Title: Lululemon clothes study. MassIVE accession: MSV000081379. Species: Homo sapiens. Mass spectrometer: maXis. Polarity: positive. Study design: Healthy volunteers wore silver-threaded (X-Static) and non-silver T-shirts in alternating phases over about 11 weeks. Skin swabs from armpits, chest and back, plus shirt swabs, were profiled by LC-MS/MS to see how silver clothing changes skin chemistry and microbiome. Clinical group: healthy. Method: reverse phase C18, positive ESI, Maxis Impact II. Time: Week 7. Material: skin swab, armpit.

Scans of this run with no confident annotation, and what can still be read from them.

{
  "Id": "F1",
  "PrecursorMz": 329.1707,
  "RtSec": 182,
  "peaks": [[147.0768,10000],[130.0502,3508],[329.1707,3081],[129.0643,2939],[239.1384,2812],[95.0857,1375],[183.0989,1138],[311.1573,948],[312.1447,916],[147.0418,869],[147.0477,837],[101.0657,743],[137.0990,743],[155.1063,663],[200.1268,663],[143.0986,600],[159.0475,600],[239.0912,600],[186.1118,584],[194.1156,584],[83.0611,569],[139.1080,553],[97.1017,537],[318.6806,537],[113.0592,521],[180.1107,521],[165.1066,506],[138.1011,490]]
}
C15H25N2O6+; most likely C15H24N2O6 as [M+H]+. No structure assigned. Likely class: Carboxylic acids and derivatives.
Fragment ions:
329.1707: C15H25N2O6+ precursor
312.1447: C15H22NO6+ (NH3 lost)
311.1573: C15H23N2O5+ (H2O lost)
239.1384: C12H19N2O3+ (C3H6O3 lost)
239.0912: C12H15O5+ (C3H10N2O lost)
200.1268: C10H18NO3+
186.1118: C9H16NO3+
183.0989: C5H15N2O5+
155.1063: C9H15O2+
147.0768: C5H11N2O3+
147.0418: C4H7N2O4+
130.0502: C5H8NO3+
129.0643: C5H9N2O2+
113.0592: C6H9O2+
97.1017: C7H13+
95.0857: C7H11+
83.0611: C4H7N2+

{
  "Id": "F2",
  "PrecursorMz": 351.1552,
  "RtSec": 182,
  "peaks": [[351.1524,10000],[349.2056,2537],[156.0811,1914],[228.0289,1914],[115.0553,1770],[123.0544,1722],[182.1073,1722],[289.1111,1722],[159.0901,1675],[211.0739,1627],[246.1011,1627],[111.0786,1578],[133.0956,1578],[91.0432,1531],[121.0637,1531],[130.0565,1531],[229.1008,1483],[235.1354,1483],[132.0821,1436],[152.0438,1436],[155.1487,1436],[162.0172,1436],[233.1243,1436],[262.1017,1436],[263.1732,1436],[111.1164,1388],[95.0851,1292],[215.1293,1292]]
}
C15H24N2NaO6+; most likely C15H24N2O6 as [M+Na]+. No structure assigned. Another ion of the same compound would help confirm this.
Fragment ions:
351.1524: C15H24N2NaO6+ precursor
235.1354: C14H19O3+
233.1243: C11H18N2NaO2+
215.1293: C11H19O4+
156.0811: C11H10N+
133.0956: C5H13N2O2+
132.0821: C9H10N+
115.0553: C9H7+
111.1164: C8H15+
111.0786: C5H12NaO+

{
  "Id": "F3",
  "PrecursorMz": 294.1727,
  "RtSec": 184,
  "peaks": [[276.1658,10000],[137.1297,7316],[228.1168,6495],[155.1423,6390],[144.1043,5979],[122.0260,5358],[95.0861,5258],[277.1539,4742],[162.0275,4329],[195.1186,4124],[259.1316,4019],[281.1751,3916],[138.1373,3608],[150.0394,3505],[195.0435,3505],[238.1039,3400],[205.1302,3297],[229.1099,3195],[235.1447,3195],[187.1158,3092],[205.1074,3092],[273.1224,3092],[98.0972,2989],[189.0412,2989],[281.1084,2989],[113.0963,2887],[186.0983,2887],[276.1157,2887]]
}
Low-mass fragments fit 98.0972 C6H12N+.

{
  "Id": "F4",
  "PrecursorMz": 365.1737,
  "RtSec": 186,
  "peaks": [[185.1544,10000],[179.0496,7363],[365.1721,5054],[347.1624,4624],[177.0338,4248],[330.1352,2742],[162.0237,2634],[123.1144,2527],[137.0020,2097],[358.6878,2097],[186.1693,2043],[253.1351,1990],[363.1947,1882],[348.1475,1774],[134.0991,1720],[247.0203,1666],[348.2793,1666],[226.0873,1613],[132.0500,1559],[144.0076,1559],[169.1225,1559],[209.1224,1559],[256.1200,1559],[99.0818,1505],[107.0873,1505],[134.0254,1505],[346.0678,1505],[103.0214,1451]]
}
Mass differences fit NH3 to 348.1475, H2O to 347.1624, H2O + NH3 to 330.1352. Low-mass fragments fit 107.0873 C8H11+.

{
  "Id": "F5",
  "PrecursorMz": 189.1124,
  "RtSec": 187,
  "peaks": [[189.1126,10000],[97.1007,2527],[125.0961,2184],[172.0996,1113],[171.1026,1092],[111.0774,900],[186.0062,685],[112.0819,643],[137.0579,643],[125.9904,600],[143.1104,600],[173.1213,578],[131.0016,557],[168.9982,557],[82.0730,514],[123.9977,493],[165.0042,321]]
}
C9H17O4+; most likely C9H16O4 as [M+H]+. No structure assigned.

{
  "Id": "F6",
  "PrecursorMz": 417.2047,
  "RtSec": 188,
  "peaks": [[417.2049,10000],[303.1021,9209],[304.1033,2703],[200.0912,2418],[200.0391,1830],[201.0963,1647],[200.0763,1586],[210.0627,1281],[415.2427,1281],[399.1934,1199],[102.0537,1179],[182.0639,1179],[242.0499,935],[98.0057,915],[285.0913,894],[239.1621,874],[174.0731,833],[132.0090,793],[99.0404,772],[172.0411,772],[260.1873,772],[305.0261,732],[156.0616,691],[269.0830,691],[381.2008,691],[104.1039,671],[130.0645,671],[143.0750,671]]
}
Mass differences fit H2O to 399.1934. Low-mass fragments fit 102.0537 C4H8NO2+. Tentative formulas, best first: C19H33N2O6S+ (88% of fragment height).

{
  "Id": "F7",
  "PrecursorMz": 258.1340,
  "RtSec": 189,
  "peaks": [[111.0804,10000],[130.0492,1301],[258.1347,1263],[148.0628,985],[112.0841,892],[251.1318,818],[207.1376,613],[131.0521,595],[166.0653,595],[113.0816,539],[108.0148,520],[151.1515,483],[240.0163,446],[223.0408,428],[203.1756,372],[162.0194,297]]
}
Ion formula probably C12H20NO5+. A better scan would help confirm this.
Fragment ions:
258.1347: C12H20NO5+ precursor
130.0492: C5H8NO3+
111.0804: C7H11O+

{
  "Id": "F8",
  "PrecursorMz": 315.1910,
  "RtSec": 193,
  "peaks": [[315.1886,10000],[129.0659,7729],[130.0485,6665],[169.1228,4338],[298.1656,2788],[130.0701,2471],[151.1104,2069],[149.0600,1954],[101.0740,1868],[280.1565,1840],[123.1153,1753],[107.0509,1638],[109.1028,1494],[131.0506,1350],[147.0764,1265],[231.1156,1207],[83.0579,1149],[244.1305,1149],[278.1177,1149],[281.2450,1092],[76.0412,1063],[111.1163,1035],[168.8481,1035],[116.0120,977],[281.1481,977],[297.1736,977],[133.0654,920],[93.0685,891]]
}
Ion formula probably C15H27N2O5+. Likely class: Carboxylic acids and derivatives.
Fragment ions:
315.1886: C15H27N2O5+ precursor
298.1656: C15H24NO5+ (NH3 lost)
281.1481: C14H21N2O4+ (CH6O lost)
280.1565: C15H22NO4+ (H2O + NH3 lost)
231.1156: C13H15N2O2+ (C2H12O3 lost)
169.1228: C10H17O2+
151.1104: C10H15O+
149.0600: C9H9O2+
147.0764: C5H11N2O3+
133.0654: C9H9O+
130.0485: C5H8NO3+
129.0659: C5H9N2O2+
123.1153: C9H15+
111.1163: C8H15+
109.1028: C8H13+
107.0509: C7H7O+
93.0685: C7H9+
76.0412: C2H6NO2+

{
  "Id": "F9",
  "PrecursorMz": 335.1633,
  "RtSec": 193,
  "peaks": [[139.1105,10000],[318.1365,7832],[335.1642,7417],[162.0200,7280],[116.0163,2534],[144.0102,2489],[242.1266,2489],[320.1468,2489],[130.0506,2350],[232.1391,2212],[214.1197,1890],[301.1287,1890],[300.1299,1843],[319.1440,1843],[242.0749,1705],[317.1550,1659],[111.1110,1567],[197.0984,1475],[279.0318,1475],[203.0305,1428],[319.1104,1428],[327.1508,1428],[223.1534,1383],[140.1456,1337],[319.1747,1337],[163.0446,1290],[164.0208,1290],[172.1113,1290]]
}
Mass differences fit NH3 to 318.1365, H2O to 317.1550. Tentative formulas, best first: C14H27N2O5S+ (72% of fragment height). If right, neutral C14H26N2O5S, [M+H]+. Assuming C14H27N2O5S+: assigned ions: 318.1365 C14H24NO5S+, 317.1550 C14H25N2O4S+, 300.1299 C14H22NO4S+, 232.1391 C11H22NO2S+, 223.1534 C10H23O5+, 197.0984 C11H17OS+, 172.1113 C12H14N+, 144.0102 C5H6NO2S+, 139.1105 C9H15O+, 130.0506 C5H8NO3+, 116.0163 C4H6NOS+.

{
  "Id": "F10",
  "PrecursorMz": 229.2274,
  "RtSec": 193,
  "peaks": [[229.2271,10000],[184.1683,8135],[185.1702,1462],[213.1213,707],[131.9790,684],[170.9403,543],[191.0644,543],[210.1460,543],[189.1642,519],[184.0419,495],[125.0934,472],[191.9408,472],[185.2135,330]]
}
[M+H]+ of C13H28N2O, probably N-[3-(dimethylamino)propyl]octanamide, CCCCCCCC(=O)NCCCN(C)C. Likely class: Fatty Acyls. A better scan would help confirm this.
Fragment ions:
229.2271: C13H29N2O+ precursor
184.1683: C11H22NO+ (C2H7N lost)
Structure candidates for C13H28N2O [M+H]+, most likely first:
N-[3-(dimethylamino)propyl]octanamide, CCCCCCCC(=O)NCCCN(C)C 73%
something else 27%

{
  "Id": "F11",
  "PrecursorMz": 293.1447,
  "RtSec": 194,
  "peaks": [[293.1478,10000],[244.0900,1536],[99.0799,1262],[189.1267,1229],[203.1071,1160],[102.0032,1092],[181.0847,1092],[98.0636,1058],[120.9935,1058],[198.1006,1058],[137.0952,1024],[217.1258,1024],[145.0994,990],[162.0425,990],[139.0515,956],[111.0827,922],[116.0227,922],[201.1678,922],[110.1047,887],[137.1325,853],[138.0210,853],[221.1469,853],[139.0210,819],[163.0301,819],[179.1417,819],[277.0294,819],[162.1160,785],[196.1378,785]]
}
Ion formula probably C13H22N2NaO4+. Another ion of the same compound would help confirm this.
Fragment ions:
293.1478: C13H22N2NaO4+ precursor
203.1071: C13H15O2+ (H7N2NaO2 lost)
189.1267: C11H18NaO+
137.1325: C10H17+
99.0799: C6H11O+

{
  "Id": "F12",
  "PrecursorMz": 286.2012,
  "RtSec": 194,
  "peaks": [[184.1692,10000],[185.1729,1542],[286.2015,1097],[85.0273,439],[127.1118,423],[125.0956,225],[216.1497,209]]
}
Ion formula probably C15H28NO4+.
Fragment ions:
286.2015: C15H28NO4+ precursor
184.1692: C11H22NO+
127.1118: C8H15O+
85.0273: C4H5O2+

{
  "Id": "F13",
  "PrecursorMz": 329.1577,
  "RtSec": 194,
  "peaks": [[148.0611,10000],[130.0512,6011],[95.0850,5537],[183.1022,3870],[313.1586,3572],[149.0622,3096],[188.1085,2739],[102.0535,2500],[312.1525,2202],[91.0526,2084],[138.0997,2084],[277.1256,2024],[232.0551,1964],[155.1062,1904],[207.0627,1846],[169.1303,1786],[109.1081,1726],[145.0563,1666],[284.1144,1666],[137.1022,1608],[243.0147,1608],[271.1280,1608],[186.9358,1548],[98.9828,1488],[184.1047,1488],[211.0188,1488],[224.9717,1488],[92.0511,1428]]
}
Mass differences fit C6H10O4 to 183.1022. Low-mass fragments fit 102.0535 C4H8NO2+.

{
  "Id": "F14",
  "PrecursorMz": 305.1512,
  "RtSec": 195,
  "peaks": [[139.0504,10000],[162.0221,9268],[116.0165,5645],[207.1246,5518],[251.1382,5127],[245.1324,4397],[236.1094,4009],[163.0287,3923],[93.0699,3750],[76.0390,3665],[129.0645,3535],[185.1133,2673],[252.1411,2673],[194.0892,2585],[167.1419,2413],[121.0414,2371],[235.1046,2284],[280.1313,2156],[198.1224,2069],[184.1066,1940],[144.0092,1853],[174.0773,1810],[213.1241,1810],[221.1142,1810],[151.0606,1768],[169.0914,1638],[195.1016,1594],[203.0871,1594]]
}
Mass differences fit C2H4O2 to 245.1324. Low-mass fragments fit 76.0390 C2H6NO2+.

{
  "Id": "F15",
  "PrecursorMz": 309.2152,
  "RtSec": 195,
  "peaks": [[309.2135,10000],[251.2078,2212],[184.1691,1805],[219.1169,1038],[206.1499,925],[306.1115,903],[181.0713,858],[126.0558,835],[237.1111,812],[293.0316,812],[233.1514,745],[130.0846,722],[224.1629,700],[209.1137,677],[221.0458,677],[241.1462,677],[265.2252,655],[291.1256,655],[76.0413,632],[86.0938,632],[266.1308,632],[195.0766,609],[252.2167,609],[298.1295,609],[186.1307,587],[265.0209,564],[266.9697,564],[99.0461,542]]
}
The ion is C15H30N2NaO3+. Another ion of the same compound would help confirm this.

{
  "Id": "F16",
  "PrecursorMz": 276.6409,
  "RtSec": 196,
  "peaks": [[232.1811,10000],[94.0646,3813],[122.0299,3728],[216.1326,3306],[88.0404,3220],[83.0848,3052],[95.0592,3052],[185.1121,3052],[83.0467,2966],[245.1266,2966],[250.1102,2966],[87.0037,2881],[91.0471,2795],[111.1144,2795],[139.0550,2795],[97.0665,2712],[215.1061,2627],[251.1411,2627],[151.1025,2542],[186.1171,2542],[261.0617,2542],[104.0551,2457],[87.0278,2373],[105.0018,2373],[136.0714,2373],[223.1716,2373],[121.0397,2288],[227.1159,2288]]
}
No confident match or formula.

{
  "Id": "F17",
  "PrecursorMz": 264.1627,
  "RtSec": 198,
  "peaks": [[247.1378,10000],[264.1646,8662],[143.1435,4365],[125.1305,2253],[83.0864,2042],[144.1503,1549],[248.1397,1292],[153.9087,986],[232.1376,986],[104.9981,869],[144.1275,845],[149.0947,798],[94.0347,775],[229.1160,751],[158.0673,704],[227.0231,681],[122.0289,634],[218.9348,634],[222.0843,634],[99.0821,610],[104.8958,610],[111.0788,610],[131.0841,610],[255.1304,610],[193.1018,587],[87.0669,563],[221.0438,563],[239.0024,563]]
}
Mass differences fit NH3 to 247.1378. Low-mass fragments fit 99.0821 C6H11O+, 83.0864 C6H11+. Tentative formulas, best first: C12H26NO3S+ (54% of fragment height).

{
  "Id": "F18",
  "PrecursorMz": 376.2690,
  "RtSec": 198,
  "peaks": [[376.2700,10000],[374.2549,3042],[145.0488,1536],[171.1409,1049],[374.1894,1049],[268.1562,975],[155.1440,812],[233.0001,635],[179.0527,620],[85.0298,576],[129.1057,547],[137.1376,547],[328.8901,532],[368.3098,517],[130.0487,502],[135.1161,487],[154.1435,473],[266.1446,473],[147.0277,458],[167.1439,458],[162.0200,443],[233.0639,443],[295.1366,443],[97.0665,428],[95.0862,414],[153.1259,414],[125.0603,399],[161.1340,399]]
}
Low-mass fragments fit 97.0665 C6H9O+, 95.0862 C7H11+, 85.0298 C4H5O2+.

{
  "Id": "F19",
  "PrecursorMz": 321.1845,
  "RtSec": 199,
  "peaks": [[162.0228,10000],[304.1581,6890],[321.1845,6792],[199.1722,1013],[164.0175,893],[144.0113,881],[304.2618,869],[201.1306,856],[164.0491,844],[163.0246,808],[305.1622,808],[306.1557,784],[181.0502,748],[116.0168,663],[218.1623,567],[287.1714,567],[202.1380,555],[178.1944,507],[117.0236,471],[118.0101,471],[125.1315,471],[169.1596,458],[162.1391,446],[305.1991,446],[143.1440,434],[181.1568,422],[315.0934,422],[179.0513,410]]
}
Mass differences fit NH3 to 304.1581. Tentative formulas, best first: C14H29N2O4S+ (75% of fragment height). If right, neutral C14H28N2O4S, [M+H]+. Assuming C14H29N2O4S+: assigned ions: 304.1581 C14H26NO4S+, 201.1306 C11H21OS+, 181.1568 C12H21O+, 169.1596 C11H21O+, 164.0175 C8H6NOS+, 162.0228 C5H8NO3S+, 144.0113 C5H6NO2S+, 143.1440 C9H19O+, 125.1315 C9H17+, 116.0168 C4H6NOS+.
